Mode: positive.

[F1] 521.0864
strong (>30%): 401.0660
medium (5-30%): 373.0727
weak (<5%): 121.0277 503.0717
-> Tentative composition C30H17O9+. Eluted at 739 s.

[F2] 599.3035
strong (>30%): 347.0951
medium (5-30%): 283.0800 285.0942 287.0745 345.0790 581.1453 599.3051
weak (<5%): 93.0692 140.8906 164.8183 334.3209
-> C28H48NaO12+; most likely C28H48O12 as [M+Na]+. No structure assigned. Eluted at 739 s.

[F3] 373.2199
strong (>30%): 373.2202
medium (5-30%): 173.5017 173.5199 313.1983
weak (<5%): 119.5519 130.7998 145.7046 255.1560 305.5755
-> Tentative composition C17H34NaO7+. Eluted at 741 s.

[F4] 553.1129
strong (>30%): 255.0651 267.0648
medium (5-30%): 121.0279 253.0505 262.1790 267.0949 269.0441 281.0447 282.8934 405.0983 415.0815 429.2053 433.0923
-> Tentative composition C31H21O10+. Eluted at 743 s.

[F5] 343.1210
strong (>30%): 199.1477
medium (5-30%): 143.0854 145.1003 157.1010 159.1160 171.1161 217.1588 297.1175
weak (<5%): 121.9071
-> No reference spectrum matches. Ranked ion formulas (unconfirmed): C16H23O6S+ (76% of fragment height). Small ions: 171.1161 C13H15+, 159.1160 C12H15+, 157.1010 C12H13+, 145.1003 C11H13+, 143.0854 C11H11+. Eluted at 745 s.

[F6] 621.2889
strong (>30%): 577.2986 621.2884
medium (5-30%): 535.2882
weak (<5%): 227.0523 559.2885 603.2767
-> C30H46NaO12+; most likely C30H46O12 as [M+Na]+. No structure assigned. Eluted at 746 s.

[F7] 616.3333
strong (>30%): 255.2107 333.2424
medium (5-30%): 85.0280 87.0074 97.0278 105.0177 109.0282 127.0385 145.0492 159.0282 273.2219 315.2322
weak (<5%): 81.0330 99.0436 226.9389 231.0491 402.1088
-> C30H50NO12+; most likely C30H46O12 as [M+NH4]+. No structure assigned. Likely class: Prenol lipids. Eluted at 747 s.

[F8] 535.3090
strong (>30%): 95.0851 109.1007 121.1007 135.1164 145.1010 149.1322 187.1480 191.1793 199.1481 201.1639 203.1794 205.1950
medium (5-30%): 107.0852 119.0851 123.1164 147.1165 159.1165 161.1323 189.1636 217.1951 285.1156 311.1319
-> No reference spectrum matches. No formula scored well. Small ions: 149.1322 C11H17+, 145.1010 C11H13+, 135.1164 C10H15+, 121.1007 C9H13+, 109.1007 C8H13+. Eluted at 748 s.

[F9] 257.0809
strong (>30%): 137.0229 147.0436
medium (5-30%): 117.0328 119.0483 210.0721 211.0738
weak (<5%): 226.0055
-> Likely isoliquiritigenin, O=C(C=Cc1ccc(O)cc1)c1ccc(O)cc1O or a close isomer (C15H12O4, [M+H]+). Likely class: Linear 1,3-diarylpropanoids. Eluted at 748 s.
Structure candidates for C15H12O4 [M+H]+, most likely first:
isoliquiritigenin, O=C(C=Cc1ccc(O)cc1)c1ccc(O)cc1O 0.21
Liquiritigenin, O=C1CC(c2ccc(O)cc2)Oc2cc(O)ccc21 0.12
not listed 0.67

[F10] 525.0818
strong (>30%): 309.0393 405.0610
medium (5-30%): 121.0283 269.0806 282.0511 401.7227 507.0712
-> C29H17O10+; most likely C29H16O10 as [M+H]+. No structure assigned. Eluted at 748 s.

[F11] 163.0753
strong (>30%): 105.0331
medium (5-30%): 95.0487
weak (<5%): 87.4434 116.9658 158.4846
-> C10H11O2+; most likely C10H10O2 as [M+H]+. No structure assigned. Eluted at 752 s.
Structure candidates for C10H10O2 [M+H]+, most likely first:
Benzoylacetone, CC(=O)CC(=O)c1ccccc1 0.30
Allyl benzoate, C=CCOC(=O)c1ccccc1 0.21
cyclopropyl benzoate, O=C(OC1CC1)c1ccccc1 0.11
not listed 0.38

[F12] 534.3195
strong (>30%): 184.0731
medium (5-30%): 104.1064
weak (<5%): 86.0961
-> A weak lead: PC 18:2, C26H48NO8P, [M+H]+. A better scan would help confirm this. Eluted at 757 s.

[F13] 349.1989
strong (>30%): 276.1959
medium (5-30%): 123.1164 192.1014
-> Ion formula C18H30NaO5+; adduct and structure open. This ion alone may not settle the call. Eluted at 760 s.

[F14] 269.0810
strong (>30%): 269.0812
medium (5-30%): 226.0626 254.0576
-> C16H13O4+; most likely C16H12O4 as [M+H]+. No structure assigned. Eluted at 761 s.

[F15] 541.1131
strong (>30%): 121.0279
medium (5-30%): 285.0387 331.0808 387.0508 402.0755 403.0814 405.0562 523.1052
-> C30H21O10+; most likely C30H20O10 as [M+H]+. No structure assigned. Eluted at 762 s.

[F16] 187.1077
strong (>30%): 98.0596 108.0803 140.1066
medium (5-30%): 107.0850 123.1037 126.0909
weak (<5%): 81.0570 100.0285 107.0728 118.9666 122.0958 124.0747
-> C8H15N2O3+; most likely C8H14N2O3 as [M+H]+. No structure assigned. Eluted at 763 s.

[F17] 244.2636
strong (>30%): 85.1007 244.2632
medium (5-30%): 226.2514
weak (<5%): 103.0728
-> C15H34NO+; most likely C15H33NO as [M+H]+. No structure assigned. Eluted at 764 s.
Structure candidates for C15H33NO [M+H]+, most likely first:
2-(ethylamino)tridecan-1-ol, CCCCCCCCCCCC(CO)NCC 0.14
not listed 0.86

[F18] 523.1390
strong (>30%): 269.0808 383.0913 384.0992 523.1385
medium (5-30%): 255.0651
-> Tentative composition C31H23O8+. Eluted at 765 s.

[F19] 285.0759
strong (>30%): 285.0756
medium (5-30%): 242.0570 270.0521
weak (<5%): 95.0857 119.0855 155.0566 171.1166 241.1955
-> [M+H]+ of C16H12O5; a weak lead is Acacetin, COc1ccc(-c2cc(=O)c3c(O)cc(O)cc3o2)cc1 or something close to it. Eluted at 773 s.
Structure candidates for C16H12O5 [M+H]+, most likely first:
Acacetin, COc1ccc(-c2cc(=O)c3c(O)cc(O)cc3o2)cc1 0.20
Genkwanin, COc1cc(O)c2c(=O)cc(-c3ccc(O)cc3)oc2c1 0.08
not listed 0.72

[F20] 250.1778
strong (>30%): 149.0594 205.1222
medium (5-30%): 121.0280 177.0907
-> Ion formula C13H25NNaO2+; adduct and structure open. This ion alone may not settle the call. Much of the strong signal is not assigned to this ion. Eluted at 773 s.

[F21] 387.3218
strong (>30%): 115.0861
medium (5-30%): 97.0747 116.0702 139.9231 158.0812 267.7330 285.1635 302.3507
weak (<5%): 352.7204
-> [M+H]+ of C21H42N2O4; a weak lead is 3-hydroxyhexadecanoyl ornithine, CCCCCCCCCCCCCC(O)CC(=O)NC(CCCN)C(=O)O or something close to it. Eluted at 776 s.
Structure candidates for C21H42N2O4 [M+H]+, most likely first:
3-hydroxyhexadecanoyl ornithine, CCCCCCCCCCCCCC(O)CC(=O)NC(CCCN)C(=O)O 0.59
not listed 0.41

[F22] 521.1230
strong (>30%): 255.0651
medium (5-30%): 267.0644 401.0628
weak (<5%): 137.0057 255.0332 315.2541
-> Tentative composition C31H21O8+. Eluted at 776 s.

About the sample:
Instrument: Orbitrap Fusion
Run type: pooled QC
Method: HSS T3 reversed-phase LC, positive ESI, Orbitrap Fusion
Dataset: Sorghum Root Metabolomics
Accession: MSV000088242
